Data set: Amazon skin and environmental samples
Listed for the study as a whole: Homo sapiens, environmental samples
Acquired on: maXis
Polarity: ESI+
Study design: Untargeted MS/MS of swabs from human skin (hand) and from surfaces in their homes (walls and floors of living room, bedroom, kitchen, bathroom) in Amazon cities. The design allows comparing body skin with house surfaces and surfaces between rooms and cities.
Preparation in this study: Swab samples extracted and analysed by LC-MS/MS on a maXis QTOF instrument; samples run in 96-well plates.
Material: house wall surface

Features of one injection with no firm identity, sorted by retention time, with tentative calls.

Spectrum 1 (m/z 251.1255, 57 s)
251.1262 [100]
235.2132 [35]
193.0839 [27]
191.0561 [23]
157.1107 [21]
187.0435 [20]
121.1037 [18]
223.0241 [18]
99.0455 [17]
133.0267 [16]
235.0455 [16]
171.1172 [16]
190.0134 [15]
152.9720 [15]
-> Tentative composition C12H20NaO4+. A better scan would help confirm this. Some main peaks are unassigned, so the spectrum may be mixed.

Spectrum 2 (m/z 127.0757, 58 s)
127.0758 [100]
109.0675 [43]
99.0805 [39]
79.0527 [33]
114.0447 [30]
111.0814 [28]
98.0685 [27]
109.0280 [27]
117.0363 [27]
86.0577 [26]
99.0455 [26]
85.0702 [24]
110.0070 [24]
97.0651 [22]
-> Likely formula C7H10O2 ([M+H]+, ion C7H11O2+).

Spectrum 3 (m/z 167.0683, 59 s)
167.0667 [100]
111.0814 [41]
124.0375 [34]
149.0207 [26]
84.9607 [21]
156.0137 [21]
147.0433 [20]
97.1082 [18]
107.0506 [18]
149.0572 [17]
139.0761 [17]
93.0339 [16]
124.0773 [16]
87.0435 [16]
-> Mass differences fit H2O to 149.0572. Low-mass fragments fit 111.0814 C7H11O+, 93.0339 C6H5O+, 87.0435 C4H7O2+.

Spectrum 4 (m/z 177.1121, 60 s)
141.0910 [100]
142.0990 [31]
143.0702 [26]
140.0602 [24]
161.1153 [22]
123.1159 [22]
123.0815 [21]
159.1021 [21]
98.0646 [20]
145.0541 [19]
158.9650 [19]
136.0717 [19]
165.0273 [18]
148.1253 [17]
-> Mass differences fit H2O to 159.1021, 2 H2O to 141.0910. Low-mass fragments fit 159.1021 C8H15O3+.

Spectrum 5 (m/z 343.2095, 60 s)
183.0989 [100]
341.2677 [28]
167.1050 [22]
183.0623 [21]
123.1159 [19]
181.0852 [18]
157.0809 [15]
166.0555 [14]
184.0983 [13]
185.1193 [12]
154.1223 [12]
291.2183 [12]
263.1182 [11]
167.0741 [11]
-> Tentative composition C16H32NaO6+. A better scan would help confirm this. Confidence 0.83.
Annotated peaks: 291.2183: C15H31O5+ (loss of CHNaO); 183.0989: C8H16NaO3+; 183.0623: C7H12NaO4+; 181.0852: C10H13O3+; 167.1050: C8H16NaO2+; 123.1159: C9H15+

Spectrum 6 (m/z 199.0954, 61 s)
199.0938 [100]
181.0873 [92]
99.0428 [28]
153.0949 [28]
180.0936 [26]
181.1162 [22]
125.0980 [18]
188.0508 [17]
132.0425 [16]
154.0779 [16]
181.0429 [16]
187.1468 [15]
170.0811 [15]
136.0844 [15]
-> No annotation.

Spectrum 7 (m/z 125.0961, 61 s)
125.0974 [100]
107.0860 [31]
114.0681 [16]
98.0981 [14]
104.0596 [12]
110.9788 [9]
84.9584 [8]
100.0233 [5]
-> The ion is C8H13O+.

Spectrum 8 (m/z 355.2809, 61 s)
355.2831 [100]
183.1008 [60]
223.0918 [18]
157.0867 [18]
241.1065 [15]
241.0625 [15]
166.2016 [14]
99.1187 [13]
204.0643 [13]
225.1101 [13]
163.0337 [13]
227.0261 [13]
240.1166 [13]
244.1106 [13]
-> Unknown.

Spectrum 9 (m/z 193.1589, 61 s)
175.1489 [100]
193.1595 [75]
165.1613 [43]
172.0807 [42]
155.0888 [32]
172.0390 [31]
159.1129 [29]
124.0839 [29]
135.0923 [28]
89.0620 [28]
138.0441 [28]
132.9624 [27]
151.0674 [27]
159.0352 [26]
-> The ion is C13H21O+. Some main peaks are unassigned, so the spectrum may be mixed.

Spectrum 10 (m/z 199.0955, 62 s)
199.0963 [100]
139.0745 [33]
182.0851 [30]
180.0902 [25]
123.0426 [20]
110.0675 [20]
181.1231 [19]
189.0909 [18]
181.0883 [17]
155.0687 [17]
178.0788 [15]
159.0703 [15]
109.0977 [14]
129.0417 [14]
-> Tentative composition C10H15O4+. A better scan would help confirm this. Some main peaks are unassigned, so the spectrum may be mixed.

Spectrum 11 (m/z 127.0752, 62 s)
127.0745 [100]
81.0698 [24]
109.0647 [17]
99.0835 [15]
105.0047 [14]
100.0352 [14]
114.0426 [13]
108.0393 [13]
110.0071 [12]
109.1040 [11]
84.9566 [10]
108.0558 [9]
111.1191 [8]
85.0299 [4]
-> Likely formula C7H10O2 ([M+H]+, ion C7H11O2+).

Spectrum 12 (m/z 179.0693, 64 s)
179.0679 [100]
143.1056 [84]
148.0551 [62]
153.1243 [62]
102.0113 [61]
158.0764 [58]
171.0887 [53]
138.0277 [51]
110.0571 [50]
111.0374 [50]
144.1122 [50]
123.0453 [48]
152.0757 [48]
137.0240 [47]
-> No annotation.

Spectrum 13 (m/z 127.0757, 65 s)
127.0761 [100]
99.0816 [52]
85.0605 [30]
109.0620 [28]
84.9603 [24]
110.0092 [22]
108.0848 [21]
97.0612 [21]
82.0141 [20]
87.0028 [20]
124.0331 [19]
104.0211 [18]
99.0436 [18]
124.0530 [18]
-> The ion is C7H11O2+.

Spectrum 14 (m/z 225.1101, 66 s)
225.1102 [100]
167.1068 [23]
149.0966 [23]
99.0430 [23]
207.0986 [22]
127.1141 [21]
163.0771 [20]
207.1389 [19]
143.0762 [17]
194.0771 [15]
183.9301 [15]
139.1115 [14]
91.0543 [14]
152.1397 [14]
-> Tentative composition C10H18NaO4+.

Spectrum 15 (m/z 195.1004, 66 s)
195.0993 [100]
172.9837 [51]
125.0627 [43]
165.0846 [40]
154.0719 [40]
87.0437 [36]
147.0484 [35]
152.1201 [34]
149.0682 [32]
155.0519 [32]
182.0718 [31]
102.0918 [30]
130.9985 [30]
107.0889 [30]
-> Tentative composition C9H16NaO3+. This ion alone may not settle the call. Some main peaks are unassigned, so the spectrum may be mixed.

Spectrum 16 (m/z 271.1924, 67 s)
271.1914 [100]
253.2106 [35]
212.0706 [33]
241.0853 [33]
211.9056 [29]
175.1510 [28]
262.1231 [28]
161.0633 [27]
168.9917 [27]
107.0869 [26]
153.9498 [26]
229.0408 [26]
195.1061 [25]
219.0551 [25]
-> Tentative composition C15H27O4+. This spectrum alone may not be enough to confirm it. Some main peaks are unassigned, so the spectrum may be mixed.

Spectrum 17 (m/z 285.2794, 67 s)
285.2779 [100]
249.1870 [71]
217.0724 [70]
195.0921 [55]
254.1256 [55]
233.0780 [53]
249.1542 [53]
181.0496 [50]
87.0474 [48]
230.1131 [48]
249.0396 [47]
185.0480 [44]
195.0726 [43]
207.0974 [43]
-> Tentative composition C18H37O2+. Some main peaks are unassigned, so the spectrum may be mixed.

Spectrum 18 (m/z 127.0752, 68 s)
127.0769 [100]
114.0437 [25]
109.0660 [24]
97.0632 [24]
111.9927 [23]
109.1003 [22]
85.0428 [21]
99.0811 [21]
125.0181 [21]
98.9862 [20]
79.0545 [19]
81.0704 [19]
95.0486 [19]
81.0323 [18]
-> Mass differences fit CO to 99.0811, CH4O to 95.0486, CH2O2 to 81.0704, C2H6O to 81.0323. Low-mass fragments fit 99.0811 C6H11O+, 81.0704 C6H9+, 79.0545 C6H7+.

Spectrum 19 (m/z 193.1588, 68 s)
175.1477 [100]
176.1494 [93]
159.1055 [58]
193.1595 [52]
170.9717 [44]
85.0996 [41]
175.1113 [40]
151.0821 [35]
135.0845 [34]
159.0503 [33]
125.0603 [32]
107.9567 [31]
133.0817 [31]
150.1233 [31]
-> The ion is C13H21O+. Some main peaks are unassigned, so the spectrum may be mixed.

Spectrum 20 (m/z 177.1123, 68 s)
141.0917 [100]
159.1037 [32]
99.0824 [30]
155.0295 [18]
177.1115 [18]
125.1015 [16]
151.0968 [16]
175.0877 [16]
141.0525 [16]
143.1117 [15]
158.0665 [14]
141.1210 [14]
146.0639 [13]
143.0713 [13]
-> The ion is C8H17O4+.

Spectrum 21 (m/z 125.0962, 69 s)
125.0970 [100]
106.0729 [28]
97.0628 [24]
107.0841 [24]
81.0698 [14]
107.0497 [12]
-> Likely formula C8H12O ([M+H]+, ion C8H13O+).

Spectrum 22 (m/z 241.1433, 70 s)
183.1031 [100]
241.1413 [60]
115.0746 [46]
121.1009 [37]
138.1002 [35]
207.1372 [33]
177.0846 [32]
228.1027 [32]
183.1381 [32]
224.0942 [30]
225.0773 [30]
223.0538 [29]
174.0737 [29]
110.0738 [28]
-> Low-mass fragments fit 121.1009 C9H13+.

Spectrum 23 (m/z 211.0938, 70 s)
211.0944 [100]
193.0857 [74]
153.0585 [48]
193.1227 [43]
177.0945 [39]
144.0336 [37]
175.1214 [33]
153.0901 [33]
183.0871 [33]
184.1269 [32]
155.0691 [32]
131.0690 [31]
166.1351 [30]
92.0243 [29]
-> Tentative composition C9H16NaO4+. A better scan would help confirm this. Some main peaks are unassigned, so the spectrum may be mixed.

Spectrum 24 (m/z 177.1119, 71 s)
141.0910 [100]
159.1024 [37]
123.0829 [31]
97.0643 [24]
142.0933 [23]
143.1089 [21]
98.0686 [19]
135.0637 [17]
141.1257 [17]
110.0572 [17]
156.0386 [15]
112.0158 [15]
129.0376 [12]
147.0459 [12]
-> The ion is C8H17O4+.

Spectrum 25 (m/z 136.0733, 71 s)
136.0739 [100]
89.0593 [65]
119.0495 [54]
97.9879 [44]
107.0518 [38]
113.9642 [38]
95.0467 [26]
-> Tentative composition C6H11NNaO+. A better scan would help confirm this.

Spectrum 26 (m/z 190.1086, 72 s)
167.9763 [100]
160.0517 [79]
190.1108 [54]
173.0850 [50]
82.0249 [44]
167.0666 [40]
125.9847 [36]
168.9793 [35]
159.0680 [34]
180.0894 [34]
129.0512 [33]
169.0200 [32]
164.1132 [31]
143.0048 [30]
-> Unknown.

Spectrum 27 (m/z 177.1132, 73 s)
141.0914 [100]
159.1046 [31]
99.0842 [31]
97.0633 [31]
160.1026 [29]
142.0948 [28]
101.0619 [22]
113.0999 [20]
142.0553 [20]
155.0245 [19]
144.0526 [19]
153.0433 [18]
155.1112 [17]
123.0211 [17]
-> Tentative composition C8H17O4+. Some main peaks are unassigned, so the spectrum may be mixed.

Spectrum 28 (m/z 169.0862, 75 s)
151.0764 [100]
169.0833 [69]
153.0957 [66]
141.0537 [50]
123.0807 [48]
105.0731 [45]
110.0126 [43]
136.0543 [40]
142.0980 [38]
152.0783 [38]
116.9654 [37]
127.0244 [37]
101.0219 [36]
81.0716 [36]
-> Likely formula C9H12O3 ([M+H]+, ion C9H13O3+). Some main peaks are unassigned, so the spectrum may be mixed.

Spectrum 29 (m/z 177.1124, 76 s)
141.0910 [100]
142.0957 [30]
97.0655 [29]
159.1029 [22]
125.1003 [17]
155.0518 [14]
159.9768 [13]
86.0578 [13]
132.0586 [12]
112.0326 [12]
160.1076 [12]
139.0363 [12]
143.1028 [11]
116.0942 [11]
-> The ion is C8H17O4+.
